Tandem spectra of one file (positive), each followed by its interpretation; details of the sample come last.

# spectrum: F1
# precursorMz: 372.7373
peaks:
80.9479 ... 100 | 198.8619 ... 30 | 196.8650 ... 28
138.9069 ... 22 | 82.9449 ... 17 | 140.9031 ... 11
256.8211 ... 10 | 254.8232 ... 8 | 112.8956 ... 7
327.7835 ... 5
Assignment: Reads as inorganic or metal-containing ion. Estimated probability 0.80. tR 90 s.

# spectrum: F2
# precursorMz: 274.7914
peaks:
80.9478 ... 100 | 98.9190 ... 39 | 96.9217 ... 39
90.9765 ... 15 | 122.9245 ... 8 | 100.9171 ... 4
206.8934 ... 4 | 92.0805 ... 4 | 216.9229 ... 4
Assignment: Reads as inorganic or metal-containing ion. Estimated probability 0.80. tR 90 s.

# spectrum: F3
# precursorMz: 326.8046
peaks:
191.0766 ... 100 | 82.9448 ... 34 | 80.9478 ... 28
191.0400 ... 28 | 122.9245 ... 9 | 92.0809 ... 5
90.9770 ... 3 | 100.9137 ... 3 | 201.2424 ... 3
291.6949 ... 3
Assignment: Reads as inorganic or metal-containing ion. A better scan would help confirm this. Estimated probability 0.78. tR 91 s.

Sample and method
Sample origin: Homo sapiens
Run details: method: LC-MS/MS positive, data-dependent MS2 setting IE1; material: plasma
Study: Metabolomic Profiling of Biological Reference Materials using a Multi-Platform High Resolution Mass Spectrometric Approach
Keywords: Metabolomics, Biofluid
Accession: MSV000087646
